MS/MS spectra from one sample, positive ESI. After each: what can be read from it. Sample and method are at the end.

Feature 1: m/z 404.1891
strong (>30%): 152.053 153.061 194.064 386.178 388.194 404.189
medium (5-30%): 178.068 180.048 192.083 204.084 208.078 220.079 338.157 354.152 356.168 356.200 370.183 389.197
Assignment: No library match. Formula candidates: C22H30NO4S+ (score 0.79, explains 89%). Top candidate: [M+H]+ of C22H29NO4S. Under C22H30NO4S+: peaks explained: 386.178 C22H28NO3S+, 356.168 C21H26NO2S+, 354.152 C21H24NO2S+, 338.157 C21H24NOS+, 220.079 C12H14NOS+, 208.078 C11H14NOS+, 204.084 C12H14NS+, 194.064 C10H12NOS+, 192.083 C11H14NS+, 180.048 C9H10NOS+, 178.068 C10H12NS+. Neutral losses: H2O to 386.178. Elutes at 246 s.

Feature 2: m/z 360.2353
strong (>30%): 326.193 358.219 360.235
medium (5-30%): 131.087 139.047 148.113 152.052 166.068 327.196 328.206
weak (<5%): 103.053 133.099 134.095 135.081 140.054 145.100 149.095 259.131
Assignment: C22H34NOS+; most likely C22H33NOS as [M+H]+. No structure assigned. (p = 0.74). Elutes at 279 s.
Assigned peaks: 134.095 = C9H12N+ | 135.081 = C9H11O+ | 140.054 = C7H10NS+ | 148.113 = C10H14N+ | 149.095 = C10H13O+ | 326.193 = C21H28NS+ (CH6O lost) | 360.235 = precursor
Possible structures for C22H33NOS [M+H]+ (probability): Curacin D, C=CCC(CCC=CC=CCCC=CC1CSC(C2CC2C)=N1)OC (0.33) | C=CCC(O)CCC(C)=CC=CCCC=CC1CSC(C2CC2C)=N1 (0.09) | C=CCC(CCC(C)=CC=CCCC=CC1CSC(C2CC2)=N1)OC (0.09) | none of these (0.49)

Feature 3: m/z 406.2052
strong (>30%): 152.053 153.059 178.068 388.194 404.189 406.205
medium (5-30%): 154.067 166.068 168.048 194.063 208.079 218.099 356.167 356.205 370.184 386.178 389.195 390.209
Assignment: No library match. Formula candidates: C22H32NO4S+ (score 0.64, explains 83%). Top candidate: [M+H]+ of C22H31NO4S. Under C22H32NO4S+: fragments: 388.194 C22H30NO3S+, 370.184 C22H28NO2S+, 356.167 C21H26NO2S+, 218.099 C13H16NS+, 208.079 C11H14NOS+, 194.063 C10H12NOS+, 178.068 C10H12NS+. Neutral losses: H2O to 388.194, 2 H2O to 370.184. Elutes at 249 s.

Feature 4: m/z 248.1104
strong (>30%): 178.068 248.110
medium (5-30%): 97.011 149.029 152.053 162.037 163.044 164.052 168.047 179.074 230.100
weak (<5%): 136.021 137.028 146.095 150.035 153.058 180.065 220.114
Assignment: Best ion formula, uncertain: C14H18NOS+. (p = 0.84). Elutes at 259 s.
Assigned peaks: 97.011 = C5H5S+ | 136.021 = C7H6NS+ | 146.095 = C10H12N+ | 149.029 = C8H7NS+• | 162.037 = C9H8NS+ (C5H10O lost) | 163.044 = C9H9NS+• | 164.052 = C9H10NS+ (C5H8O lost) | 178.068 = C10H12NS+ (C4H6O lost) | 220.114 = C13H18NS+ (CO lost) | 230.100 = C14H16NS+ (H2O lost) | 248.110 = precursor

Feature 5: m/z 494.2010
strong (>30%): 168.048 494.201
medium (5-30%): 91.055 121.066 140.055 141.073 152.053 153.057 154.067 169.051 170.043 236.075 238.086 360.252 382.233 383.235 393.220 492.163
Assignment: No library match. No formula scored well. Small ions: 121.066 C8H9O+. Elutes at 257 s.

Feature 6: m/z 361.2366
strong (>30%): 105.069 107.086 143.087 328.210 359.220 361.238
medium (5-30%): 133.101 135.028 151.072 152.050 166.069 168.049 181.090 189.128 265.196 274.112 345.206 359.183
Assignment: Best ion formula, uncertain: C22H33O4+. Elutes at 259 s.

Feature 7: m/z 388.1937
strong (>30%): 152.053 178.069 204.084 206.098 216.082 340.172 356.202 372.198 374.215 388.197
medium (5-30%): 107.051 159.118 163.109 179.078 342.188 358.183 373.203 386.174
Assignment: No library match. No formula scored well. Neutral losses: CH2O to 358.183, CH2O2 to 342.188. Elutes at 236 s.

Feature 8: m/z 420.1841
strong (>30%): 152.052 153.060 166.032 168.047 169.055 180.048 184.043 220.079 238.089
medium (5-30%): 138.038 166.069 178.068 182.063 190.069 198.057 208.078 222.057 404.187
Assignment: Best ion formula, uncertain: C22H30NO5S+. (p = 0.82). Elutes at 251 s.
Assigned peaks: 138.038 = C7H8NS+ | 166.032 = C8H8NOS+ | 169.055 = C8H11NOS+• | 178.068 = C10H12NS+ | 180.048 = C9H10NOS+ | 182.063 = C9H12NOS+ | 184.043 = C8H10NO2S+ | 190.069 = C11H12NS+ | 198.057 = C9H12NO2S+ | 208.078 = C11H14NOS+ | 220.079 = C12H14NOS+ | 222.057 = C11H12NO2S+ | 238.089 = C12H16NO2S+

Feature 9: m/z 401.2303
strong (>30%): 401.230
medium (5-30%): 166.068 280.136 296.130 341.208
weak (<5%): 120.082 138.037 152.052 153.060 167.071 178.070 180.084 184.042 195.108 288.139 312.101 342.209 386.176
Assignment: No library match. No formula scored well. Neutral losses: C2H4O2 to 341.208. Elutes at 263 s.

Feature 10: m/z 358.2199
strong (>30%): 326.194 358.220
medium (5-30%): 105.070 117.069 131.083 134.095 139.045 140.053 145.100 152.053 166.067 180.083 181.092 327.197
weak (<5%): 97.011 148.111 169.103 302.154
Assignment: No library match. Formula candidates: C22H32NOS+ (score 0.30, explains 75%). Neutral losses: CH4O to 326.194. Small ions: 105.070 C8H9+. Elutes at 278 s.

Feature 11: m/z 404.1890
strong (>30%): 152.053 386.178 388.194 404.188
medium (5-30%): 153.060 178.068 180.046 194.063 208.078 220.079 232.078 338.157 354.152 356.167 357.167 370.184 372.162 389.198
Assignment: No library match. Formula candidates: C22H30NO4S+ (score 0.69, explains 87%). Top candidate: [M+H]+ of C22H29NO4S. Under C22H30NO4S+: fragment formulas: 386.178 C22H28NO3S+, 372.162 C21H26NO3S+, 356.167 C21H26NO2S+, 354.152 C21H24NO2S+, 338.157 C21H24NOS+, 232.078 C13H14NOS+, 220.079 C12H14NOS+, 208.078 C11H14NOS+, 194.063 C10H12NOS+, 178.068 C10H12NS+. Neutral losses: H2O to 386.178, CH4O to 372.162. Elutes at 247 s.

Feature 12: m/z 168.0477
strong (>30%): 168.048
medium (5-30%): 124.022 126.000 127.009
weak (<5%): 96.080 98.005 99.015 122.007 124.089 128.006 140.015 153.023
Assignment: C8H10NOS+; most likely C8H9NOS as [M+H]+. No structure assigned. (p = 0.74). Elutes at 269 s.
Assigned peaks: 96.080 = C6H10N+ (C2OS lost) | 124.022 = C6H6NS+ (C2H4O lost) | 126.000 = C5H4NOS+ (C3H6 lost) | 127.009 = C5H5NOS+• | 153.023 = C7H7NOS+•
Possible structures for C8H9NOS [M+H]+ (probability): 2-(2-methylcyclopropyl)-1,3-thiazole-5-carbaldehyde, CC1CC1c1ncc(C=O)s1 (0.09) | 2-(2-methylcyclopropyl)-1,3-thiazole-4-carbaldehyde, CC1CC1c1nc(C=O)cs1 (0.04) | 2-(cyclopropylmethyl)-1,3-thiazole-5-carbaldehyde, O=Cc1cnc(CC2CC2)s1 (0.03) | none of these (0.84)

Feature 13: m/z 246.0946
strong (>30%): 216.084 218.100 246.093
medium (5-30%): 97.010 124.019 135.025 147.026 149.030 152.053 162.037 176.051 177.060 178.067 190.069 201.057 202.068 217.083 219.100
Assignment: Best ion formula, uncertain: C14H16NOS+. (p = 0.72). Elutes at 250 s.
Assigned peaks: 97.010 = C5H5S+ | 135.025 = C8H7S+ | 147.026 = C9H7S+ (C5H9NO lost) | 149.030 = C8H7NS+• | 162.037 = C9H8NS+ (C5H8O lost) | 177.060 = C10H11NS+• | 190.069 = C11H12NS+ (C3H4O lost) | 202.068 = C12H12NS+ (C2H4O lost) | 216.084 = C13H14NS+ (CH2O lost) | 218.100 = C13H16NS+ (CO lost) | 246.093 = precursor

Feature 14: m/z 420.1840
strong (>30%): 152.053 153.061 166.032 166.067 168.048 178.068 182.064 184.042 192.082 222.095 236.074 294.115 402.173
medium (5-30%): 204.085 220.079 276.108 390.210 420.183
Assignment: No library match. Formula candidates: C22H30NO5S+ (score 0.82, explains 92%). Top candidate: [M+H]+ of C22H29NO5S. Under C22H30NO5S+: fragment formulas: 402.173 C22H28NO4S+, 294.115 C15H20NO3S+, 236.074 C12H14NO2S+, 222.095 C12H16NOS+, 220.079 C12H14NOS+, 204.085 C12H14NS+, 184.042 C8H10NO2S+, 182.064 C9H12NOS+, 178.068 C10H12NS+, 166.032 C8H8NOS+. Neutral losses: H2O to 402.173. Elutes at 283 s.

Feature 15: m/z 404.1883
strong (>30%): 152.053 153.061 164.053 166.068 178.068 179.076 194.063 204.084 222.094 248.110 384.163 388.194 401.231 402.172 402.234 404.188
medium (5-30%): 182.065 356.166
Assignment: Best ion formula, uncertain: C22H30NO4S+. (p = 0.56). Elutes at 270 s.
Assigned peaks: 164.053 = C9H10NS+ | 178.068 = C10H12NS+ | 179.076 = C10H13NS+• | 182.065 = C9H12NOS+ | 194.063 = C10H12NOS+ | 204.084 = C12H14NS+ | 222.094 = C12H16NOS+ | 248.110 = C14H18NOS+ | 356.166 = C21H26NO2S+ (CH4O2 lost) | 404.188 = precursor

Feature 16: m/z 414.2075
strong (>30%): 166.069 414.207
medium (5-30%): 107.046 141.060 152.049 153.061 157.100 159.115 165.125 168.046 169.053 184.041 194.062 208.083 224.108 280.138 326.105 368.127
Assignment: Best ion formula, uncertain: C22H33NNaO3S+. Another ion of the same compound would help confirm this. (p = 0.88). Elutes at 278 s.
Assigned peaks: 107.046 = C5H8NaO+ | 165.125 = C9H18NaO+ | 184.041 = C6H11NNaO2S+ | 194.062 = C8H13NNaOS+ | 280.138 = C15H22NO2S+ | 414.207 = precursor

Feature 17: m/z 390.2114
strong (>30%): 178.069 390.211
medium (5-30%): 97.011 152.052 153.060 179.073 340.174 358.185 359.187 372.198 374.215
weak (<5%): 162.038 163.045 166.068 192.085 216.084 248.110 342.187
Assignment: C22H32NO3S+; most likely C22H31NO3S as [M+H]+. No structure assigned. (p = 0.70). Elutes at 271 s.
Assigned peaks: 97.011 = C5H5S+ | 162.038 = C9H8NS+ | 178.069 = C10H12NS+ | 192.085 = C11H14NS+ | 216.084 = C13H14NS+ | 248.110 = C14H18NOS+ | 340.174 = C21H26NOS+ (CH6O2 lost) | 342.187 = C21H28NOS+ (CH4O2 lost) | 358.185 = C21H28NO2S+ (CH4O lost) | 372.198 = C22H30NO2S+ (H2O lost) | 390.211 = precursor

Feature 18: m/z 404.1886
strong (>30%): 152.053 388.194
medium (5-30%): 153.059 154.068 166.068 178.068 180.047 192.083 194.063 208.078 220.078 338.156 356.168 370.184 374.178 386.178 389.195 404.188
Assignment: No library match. Formula candidates: C22H30NO4S+ (score 0.77, explains 86%). Top candidate: [M+H]+ of C22H29NO4S. Under C22H30NO4S+: fragment formulas: 386.178 C22H28NO3S+, 374.178 C21H28NO3S+, 356.168 C21H26NO2S+, 338.156 C21H24NOS+, 220.078 C12H14NOS+, 208.078 C11H14NOS+, 194.063 C10H12NOS+, 192.083 C11H14NS+, 180.047 C9H10NOS+, 178.068 C10H12NS+, 154.068 C8H12NS+. Neutral losses: H2O to 386.178. Elutes at 243 s.

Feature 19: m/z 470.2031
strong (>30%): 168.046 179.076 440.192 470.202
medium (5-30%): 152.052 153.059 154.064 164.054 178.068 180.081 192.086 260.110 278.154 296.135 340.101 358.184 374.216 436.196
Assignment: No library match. No formula scored well. Neutral losses: CH2O to 440.192. Elutes at 257 s.

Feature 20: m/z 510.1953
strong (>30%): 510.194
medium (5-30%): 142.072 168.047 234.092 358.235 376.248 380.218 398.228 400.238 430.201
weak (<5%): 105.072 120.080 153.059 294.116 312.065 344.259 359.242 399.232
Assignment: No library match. No formula scored well. Elutes at 281 s.

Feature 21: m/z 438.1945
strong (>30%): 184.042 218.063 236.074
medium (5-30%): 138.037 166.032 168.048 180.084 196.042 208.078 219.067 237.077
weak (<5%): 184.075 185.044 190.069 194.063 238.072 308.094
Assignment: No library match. Formula candidates: C22H32NO6S+ (score 0.46, explains 100%). Elutes at 287 s.

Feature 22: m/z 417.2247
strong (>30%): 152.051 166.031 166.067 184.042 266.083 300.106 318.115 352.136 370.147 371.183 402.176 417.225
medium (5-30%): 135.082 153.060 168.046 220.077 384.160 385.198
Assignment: Composition C22H34NaO6+; not identified further. A better scan would help confirm this. Much of the strong signal is not assigned to this ion. Elutes at 236 s.

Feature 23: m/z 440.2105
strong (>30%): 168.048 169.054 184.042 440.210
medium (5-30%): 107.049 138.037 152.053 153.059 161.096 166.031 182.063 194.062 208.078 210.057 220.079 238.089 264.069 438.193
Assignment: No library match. Formula candidates: C22H34NO6S+ (score 0.45, explains 96%). Elutes at 247 s.

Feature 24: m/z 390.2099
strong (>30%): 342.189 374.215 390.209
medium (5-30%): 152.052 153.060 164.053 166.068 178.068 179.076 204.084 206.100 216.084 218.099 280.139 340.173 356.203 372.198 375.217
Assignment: Best ion formula, uncertain: C22H32NO3S+. (p = 0.78). Elutes at 249 s.
Assigned peaks: 164.053 = C9H10NS+ | 178.068 = C10H12NS+ | 179.076 = C10H13NS+• | 204.084 = C12H14NS+ | 206.100 = C12H16NS+ | 216.084 = C13H14NS+ | 218.099 = C13H16NS+ | 340.173 = C21H26NOS+ (CH6O2 lost) | 342.189 = C21H28NOS+ (CH4O2 lost) | 372.198 = C22H30NO2S+ (H2O lost) | 390.209 = precursor

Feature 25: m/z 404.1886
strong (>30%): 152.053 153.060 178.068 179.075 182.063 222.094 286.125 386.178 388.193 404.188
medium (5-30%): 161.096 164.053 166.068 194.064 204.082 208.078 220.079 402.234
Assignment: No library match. Formula candidates: C22H30NO4S+ (score 0.48, explains 90%). Neutral losses: H2O to 386.178. Elutes at 261 s.

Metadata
Organism: Cyanobacteria
Instrument: maXis
Data set: Cyanobacteria Plate 32 33 34
MassIVE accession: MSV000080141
